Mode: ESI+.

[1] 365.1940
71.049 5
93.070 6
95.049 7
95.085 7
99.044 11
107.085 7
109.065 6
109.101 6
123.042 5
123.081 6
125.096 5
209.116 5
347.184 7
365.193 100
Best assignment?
Ion formula probably C20H29O6+. A better scan would help confirm this. (p = 0.75). RT 2.8 min.
Peak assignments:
- m/z 71.049 C4H7O+
- m/z 93.070 C7H9+
- m/z 95.049 C6H7O+
- m/z 95.085 C7H11+
- m/z 99.044 C5H7O2+
- m/z 107.085 C8H11+
- m/z 109.065 C7H9O+
- m/z 109.101 C8H13+
- m/z 123.081 C8H11O+
- m/z 125.096 C8H13O+
- m/z 209.116 C12H17O3+
- m/z 347.184 C20H27O5+
- m/z 365.193 C20H29O6+ precursor

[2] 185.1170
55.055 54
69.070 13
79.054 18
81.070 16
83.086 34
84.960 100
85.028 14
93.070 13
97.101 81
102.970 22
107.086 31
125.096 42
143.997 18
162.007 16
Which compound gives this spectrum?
The ion is C10H17O3+. (p = 1.00). RT 2.9 min.
Peak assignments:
- m/z 55.055 C4H7+
- m/z 69.070 C5H9+
- m/z 79.054 C6H7+
- m/z 81.070 C6H9+
- m/z 83.086 C6H11+
- m/z 85.028 C4H5O2+
- m/z 93.070 C7H9+
- m/z 97.101 C7H13+
- m/z 107.086 C8H11+
- m/z 125.096 C8H13O+
Candidates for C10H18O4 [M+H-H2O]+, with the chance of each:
- COC(=O)CCCCCCCC(=O)O (0.19)
- other (0.81)

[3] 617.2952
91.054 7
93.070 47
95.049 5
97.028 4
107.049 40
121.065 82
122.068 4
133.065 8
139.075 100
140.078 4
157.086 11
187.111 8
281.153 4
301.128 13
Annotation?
Ion formula probably C33H45O11+. (p = 0.79). RT 2.7 min.
Peak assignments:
- m/z 91.054 C7H7+
- m/z 93.070 C7H9+
- m/z 95.049 C6H7O+
- m/z 107.049 C7H7O+
- m/z 121.065 C8H9O+
- m/z 133.065 C9H9O+
- m/z 139.075 C8H11O2+
- m/z 157.086 C8H13O3+
- m/z 187.111 C13H15O+
- m/z 301.128 C14H21O7+

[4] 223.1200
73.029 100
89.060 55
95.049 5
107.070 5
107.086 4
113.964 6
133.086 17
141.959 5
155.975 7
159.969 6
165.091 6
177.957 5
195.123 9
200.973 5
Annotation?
Small ions: 89.060 C4H9O2+, 73.029 C3H5O2+. Often a marker: 89.060 (polyethylene glycol unit); isomers are possible. RT 3.3 min.

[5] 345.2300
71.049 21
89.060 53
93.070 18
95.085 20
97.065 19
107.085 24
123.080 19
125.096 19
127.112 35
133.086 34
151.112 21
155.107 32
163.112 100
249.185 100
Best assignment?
Small ions: 107.085 C8H11+, 95.085 C7H11+, 93.070 C7H9+, 89.060 C4H9O2+, 71.049 C4H7O+. Often a marker: 89.060 (polyethylene glycol unit); isomers are possible. RT 3.0 min.

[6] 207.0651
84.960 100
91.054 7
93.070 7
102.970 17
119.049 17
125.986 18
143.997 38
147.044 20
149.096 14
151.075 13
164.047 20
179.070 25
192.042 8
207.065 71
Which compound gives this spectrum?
Ion formula probably C11H11O4+. Much of the strong signal is not assigned to this ion. RT 3.1 min.

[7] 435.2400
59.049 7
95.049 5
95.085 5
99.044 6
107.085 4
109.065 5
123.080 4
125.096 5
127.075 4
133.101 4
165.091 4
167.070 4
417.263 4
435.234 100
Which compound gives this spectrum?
Small ions: 133.101 C10H13+, 107.085 C8H11+, 95.085 C7H11+, 59.049 C3H7O+. RT 2.8 min.

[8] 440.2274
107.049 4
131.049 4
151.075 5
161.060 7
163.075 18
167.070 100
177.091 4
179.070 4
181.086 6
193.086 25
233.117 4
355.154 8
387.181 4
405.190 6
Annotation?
Tentatively 5,5'-Dimethoxysecoisolariciresinol, COc1cc(CC(CO)C(CO)Cc2cc(OC)c(O)c(OC)c2)cc(OC)c1O (C22H30O8, [M+NH4]+). Likely class: Dibenzylbutane lignans. (p = 0.54). RT 2.2 min.
Peak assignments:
- m/z 131.049 C9H7O+
- m/z 151.075 C9H11O2+
- m/z 161.060 C10H9O2+
- m/z 163.075 C10H11O2+
- m/z 167.070 C9H11O3+
- m/z 179.070 C10H11O3+
- m/z 181.086 C10H13O3+
- m/z 193.086 C11H13O3+
- m/z 355.154 C21H23O5+
- m/z 405.190 C22H29O7+
Candidates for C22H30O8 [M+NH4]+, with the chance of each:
- 5,5'-Dimethoxysecoisolariciresinol, COc1cc(CC(CO)C(CO)Cc2cc(OC)c(O)c(OC)c2)cc(OC)c1O (0.54)
- other (0.46)

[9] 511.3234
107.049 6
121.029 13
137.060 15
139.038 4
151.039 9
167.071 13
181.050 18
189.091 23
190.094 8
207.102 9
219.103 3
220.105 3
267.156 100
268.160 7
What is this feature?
The ion is C26H48NaO8+. A better scan would help confirm this. (p = 0.92). RT 2.2 min.
Peak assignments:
- m/z 107.049 C7H7O+
- m/z 121.029 C7H5O2+
- m/z 137.060 C8H9O2+
- m/z 151.039 C8H7O3+
- m/z 167.071 C9H11O3+
- m/z 181.050 C9H9O4+
- m/z 189.091 C12H13O2+
- m/z 207.102 C12H15O3+
- m/z 267.156 C13H24NaO4+

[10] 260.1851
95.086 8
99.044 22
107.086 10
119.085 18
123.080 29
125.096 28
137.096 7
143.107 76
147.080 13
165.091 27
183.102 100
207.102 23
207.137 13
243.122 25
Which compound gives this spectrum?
Ion C13H26NO4+, likely [M+NH4]+ of C13H22O4; structure open. (p = 0.85). RT 2.2 min.
Peak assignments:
- m/z 95.086 C7H11+
- m/z 99.044 C5H7O2+
- m/z 107.086 C8H11+
- m/z 119.085 C9H11+
- m/z 123.080 C8H11O+
- m/z 125.096 C8H13O+
- m/z 137.096 C9H13O+
- m/z 143.107 C8H15O2+
- m/z 147.080 C10H11O+
- m/z 165.091 C10H13O2+
- m/z 183.102 C10H15O3+
- m/z 207.137 C13H19O2+

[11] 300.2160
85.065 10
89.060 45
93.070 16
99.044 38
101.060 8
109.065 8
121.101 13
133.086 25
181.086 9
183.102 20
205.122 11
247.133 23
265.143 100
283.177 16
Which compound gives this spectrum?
Ion C16H30NO4+, likely [M+NH4]+ of C16H26O4; structure open. (p = 0.85). RT 2.7 min.
Peak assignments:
- m/z 85.065 C5H9O+
- m/z 93.070 C7H9+
- m/z 99.044 C5H7O2+
- m/z 101.060 C5H9O2+
- m/z 109.065 C7H9O+
- m/z 121.101 C9H13+
- m/z 183.102 C10H15O3+
- m/z 205.122 C13H17O2+

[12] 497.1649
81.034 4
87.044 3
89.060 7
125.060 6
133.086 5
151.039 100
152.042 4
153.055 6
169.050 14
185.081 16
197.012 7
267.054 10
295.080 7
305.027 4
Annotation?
[M+H]+ of C23H28O12; a weak lead is COc1cc(C(=O)OCC2OC(Oc3cc(OC)c(OC)c(OC)c3)C(O)C(O)C2O)ccc1O or something close to it. (p = 0.51). RT 2.5 min.
Peak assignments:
- m/z 89.060 C4H9O2+
- m/z 125.060 C7H9O2+
- m/z 133.086 C6H13O3+
- m/z 151.039 C8H7O3+
- m/z 153.055 C8H9O3+
- m/z 169.050 C8H9O4+
- m/z 185.081 C9H13O4+
- m/z 295.080 C14H15O7+
Candidates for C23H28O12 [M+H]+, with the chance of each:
- COc1cc(C(=O)OCC2OC(Oc3cc(OC)c(OC)c(OC)c3)C(O)C(O)C2O)ccc1O (0.51)
- other (0.49)

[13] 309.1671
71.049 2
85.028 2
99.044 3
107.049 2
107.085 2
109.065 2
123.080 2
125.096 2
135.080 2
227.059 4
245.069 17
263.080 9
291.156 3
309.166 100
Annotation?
Precursor loses H2O to 291.156. Small ions: 107.085 C8H11+, 85.028 C4H5O2+, 71.049 C4H7O+. RT 2.3 min.

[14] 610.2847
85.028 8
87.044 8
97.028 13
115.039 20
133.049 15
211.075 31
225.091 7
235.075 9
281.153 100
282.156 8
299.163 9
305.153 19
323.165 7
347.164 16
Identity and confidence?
[M+NH4]+ of C30H40O12; a weak lead is Aceroside III, OCC1(O)COC(OCC2OC(OC3CCCCc4ccc(O)c(c4)Oc4ccc(cc4)CC3)C(O)C(O)C2O)C1O or something close to it. (p = 0.52). RT 2.7 min.
Peak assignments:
- m/z 85.028 C4H5O2+
- m/z 87.044 C4H7O2+
- m/z 97.028 C5H5O2+
- m/z 115.039 C5H7O3+
- m/z 133.049 C5H9O4+
- m/z 211.075 C14H11O2+
- m/z 225.091 C15H13O2+
- m/z 235.075 C16H11O2+
- m/z 281.153 C19H21O2+
- m/z 299.163 C19H23O3+
- m/z 305.153 C21H21O2+
- m/z 323.165 C21H23O3+
Candidates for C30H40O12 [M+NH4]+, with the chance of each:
- Aceroside III, OCC1(O)COC(OCC2OC(OC3CCCCc4ccc(O)c(c4)Oc4ccc(cc4)CC3)C(O)C(O)C2O)C1O (0.34)
- OCC1(O)COC(OCC2OC(OC3CCCCc4ccc(O)c(c4)Oc4cccc(c4)CC3)C(O)C(O)C2O)C1O (0.13)
- other (0.53)

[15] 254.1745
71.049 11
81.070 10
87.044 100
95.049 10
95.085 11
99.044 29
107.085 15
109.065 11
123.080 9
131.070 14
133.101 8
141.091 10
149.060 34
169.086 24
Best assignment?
Ion C14H24NO3+, likely [M+NH4]+ of C14H20O3; structure open. (p = 0.76). RT 2.6 min.
Peak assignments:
- m/z 71.049 C4H7O+
- m/z 81.070 C6H9+
- m/z 87.044 C4H7O2+
- m/z 95.049 C6H7O+
- m/z 95.085 C7H11+
- m/z 99.044 C5H7O2+
- m/z 107.085 C8H11+
- m/z 109.065 C7H9O+
- m/z 123.080 C8H11O+
- m/z 131.070 C6H11O3+
- m/z 133.101 C10H13+
- m/z 141.091 C8H13O2+
- m/z 169.086 C9H13O3+

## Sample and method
Source given for the study: environmental samples
Mass spectrometer: Q Exactive
Preparation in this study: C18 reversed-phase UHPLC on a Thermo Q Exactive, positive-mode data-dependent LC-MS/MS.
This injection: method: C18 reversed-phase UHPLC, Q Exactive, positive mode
Project: EMP 500 Metabolomics
